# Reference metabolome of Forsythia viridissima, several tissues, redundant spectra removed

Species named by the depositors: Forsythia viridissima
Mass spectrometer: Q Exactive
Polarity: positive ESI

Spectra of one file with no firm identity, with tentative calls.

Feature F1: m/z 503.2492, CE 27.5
85.0655 100 C5H9O+
167.1068 36 C10H15O2+
137.0599 13 C8H9O2+
139.1118 12 C9H15O+
97.0654 7 C6H9O+
83.0499 7 C5H7O+
85.0292 6 C4H5O2+
109.1016 6 C8H13+
149.0961 6 C10H13O+
93.0705 5 C7H9+
Result: Ion formula probably C24H39O11+.

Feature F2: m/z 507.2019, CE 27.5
137.0599 100 C8H9O2+
151.0755 50 C9H11O2+
199.0755 35 C13H11O2+
91.0549 27 C7H7+
323.1279 18 C20H19O4+
119.0495 17 C8H7O+
335.1273 16
175.0756 15 C11H11O2+
291.1013 15 C19H15O3+
321.1132 13 C20H17O4+
Result: Ion C29H31O8+, likely [M+H]+ of C29H30O8; structure open.

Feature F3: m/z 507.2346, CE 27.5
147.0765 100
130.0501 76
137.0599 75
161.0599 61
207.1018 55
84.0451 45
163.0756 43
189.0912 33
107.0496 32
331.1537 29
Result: Small ions: 147.0765 C5H11N2O3+, 130.0501 C5H8NO3+, 107.0496 C7H7O+, 84.0451 C4H6NO+. Commonly read as 84.0451 (glutamate or glutamine fragment), though other structures fit. Ranked ion formulas (unconfirmed): C25H35N2O9+ 0.22.

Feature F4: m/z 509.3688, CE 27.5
95.0861 100 C7H11+
81.0706 94 C6H9+
109.1016 59 C8H13+
69.0707 56 C5H9+
83.0862 34 C6H11+
67.0551 32 C5H7+
151.1482 29 C11H19+
123.1170 28 C9H15+
293.2843 27
311.2943 24 C20H39O2+
Result: Ion formula probably C26H53O9+.

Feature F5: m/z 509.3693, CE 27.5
81.0706 100 C6H9+
95.0862 80 C7H11+
137.0600 65 C8H9O2+
109.1016 56 C8H13+
69.0707 40 C5H9+
67.0551 35 C5H7+
293.2844 35
83.0863 34 C6H11+
123.1172 32 C9H15+
93.0706 30 C7H9+
Result: Ion formula probably C26H53O9+.

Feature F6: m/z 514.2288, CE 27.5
177.0549 100 C10H9O3+
145.0286 37 C9H5O2+
117.0338 12 C8H5O+
339.1084 11 C16H19O8+
81.0343 6 C5H5O+
285.1707 5 C15H25O5+
149.0598 5 C9H9O2+
Result: Tentatively COc1cc(C=CC(=O)OCC2OC(OCCC3(O)CCC(=O)CC3)C(O)C(O)C2O)ccc1O or a related isomer (C24H32O11, [M+NH4]+). Class: Cinnamic acids and derivatives.
Chance of each structure for C24H32O11 [M+NH4]+: COc1cc(C=CC(=O)OCC2OC(OCCC3(O)CCC(=O)CC3)C(O)C(O)C2O)ccc1O 0.50 | not listed 0.50

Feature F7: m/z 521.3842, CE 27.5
521.3843 100 C31H53O6+ (precursor)
227.1280 88 C12H19O4+
163.1120 43 C11H15O+
95.0862 37 C7H11+
135.1170 29 C10H15+
93.0705 24 C7H9+
81.0706 24 C6H9+
57.0708 24 C4H9+
67.0551 22 C5H7+
145.1014 19 C11H13+
Result: Ion formula probably C31H53O6+.

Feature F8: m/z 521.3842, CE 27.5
521.3840 100 C31H53O6+ (precursor)
227.1280 82 C12H19O4+
95.0862 43 C7H11+
163.1120 38 C11H15O+
135.1171 33 C10H15+
81.0706 30 C6H9+
93.0705 27 C7H9+
67.0551 25 C5H7+
57.0708 23 C4H9+
145.1015 22 C11H13+
Result: Ion formula probably C31H53O6+.
